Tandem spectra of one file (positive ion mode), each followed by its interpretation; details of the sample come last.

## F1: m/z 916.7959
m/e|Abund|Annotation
46.065|999|
60.080|34|
575.501|45|C37H67O4+
597.485|48|
599.498|29|
600.510|26|
853.725|161|C55H97O6+ (C2H9NO lost)
854.737|36|
881.747|111|
916.786|246|C57H106NO7+ precursor
-> Ion formula probably C57H106NO7+. The call may need more than this one scan. RT = 40.9 min

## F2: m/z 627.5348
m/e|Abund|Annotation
57.070|74|C4H9+
67.055|40|C5H7+
81.070|61|C6H9+
83.086|36|C6H11+
85.101|36|C6H13+
95.085|78|C7H11+
109.101|45|C8H13+
203.178|63|
341.304|362|C21H41O3+
627.534|999|C41H71O4+ precursor
-> Ion formula probably C41H71O4+. RT = 40.7 min

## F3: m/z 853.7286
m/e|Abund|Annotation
243.208|13|
261.220|31|C18H29O+
571.470|31|C37H63O4+
575.505|27|C37H67O4+
577.516|17|C37H69O4+
597.485|102|C39H65O4+
599.502|26|C39H67O4+
835.710|15|
836.723|11|C55H96O5+•
853.726|999|C55H97O6+ precursor
-> Ion C55H97O6+, likely [M+H]+ of C55H96O6; structure open. Likely class: Glycerolipids. RT = 40.4 min

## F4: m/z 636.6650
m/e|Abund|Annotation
44.049|24|
97.101|18|
184.072|16|
268.299|627|C18H38N+
286.308|183|C18H40NO+
296.330|20|
368.387|107|C24H50NO+
618.655|443|C42H84NO+ (H2O lost)
619.657|76|
636.663|999|C42H86NO2+ precursor
-> [M+H]+ of C42H85NO2; a weak lead is N-[(2S,3R)-3-hydroxyoctadecan-2-yl]tetracosanamide, CCCCCCCCCCCCCCCCCCCCCCCC(=O)NC(C)C(O)CCCCCCCCCCCCCCC or something close to it. RT = 40.4 min.
Structure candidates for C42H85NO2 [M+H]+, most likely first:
N-[(2S,3R)-3-hydroxyoctadecan-2-yl]tetracosanamide, CCCCCCCCCCCCCCCCCCCCCCCC(=O)NC(C)C(O)CCCCCCCCCCCCCCC 0.52
N-(1-hydroxyoctadecan-2-yl)tetracosanamide, CCCCCCCCCCCCCCCCCCCCCCCC(=O)NC(CO)CCCCCCCCCCCCCCCC 0.05
not listed 0.43

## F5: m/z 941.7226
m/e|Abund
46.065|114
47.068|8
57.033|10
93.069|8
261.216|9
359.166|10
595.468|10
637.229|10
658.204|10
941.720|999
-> By mass alone: 57.033 C3H5O+, 46.065 C2H8N+. Formula: undetermined. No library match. RT = 40.4 min

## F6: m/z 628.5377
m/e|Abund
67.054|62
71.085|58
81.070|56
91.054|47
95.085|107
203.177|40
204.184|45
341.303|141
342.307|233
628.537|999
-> By mass alone: 95.085 C7H11+, 91.054 C7H7+, 81.070 C6H9+, 71.085 C5H11+, 67.054 C5H7+. Possible markers: 91.054 (benzyl or tropylium). Formula: undetermined. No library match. RT = 40.5 min

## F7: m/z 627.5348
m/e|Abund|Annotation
57.070|57|C4H9+
71.084|55|C5H11+
85.102|45|C6H13+
95.086|60|C7H11+
97.100|39|C7H13+
109.101|54|C8H13+
119.084|40|C9H11+
203.179|66|C15H23+
341.304|448|C21H41O3+
627.534|999|C41H71O4+ precursor
-> Ion formula probably C41H71O4+. RT = 40.1 min

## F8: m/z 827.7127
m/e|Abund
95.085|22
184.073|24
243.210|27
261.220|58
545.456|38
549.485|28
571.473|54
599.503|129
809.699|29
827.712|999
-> Losses from the precursor: H2O to 809.699. By mass alone: 95.085 C7H11+. Formula: undetermined. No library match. RT = 40.0 min

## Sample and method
Source: Homo sapiens
Acquired on: 6545 Q-TOF LC/MS
Dataset: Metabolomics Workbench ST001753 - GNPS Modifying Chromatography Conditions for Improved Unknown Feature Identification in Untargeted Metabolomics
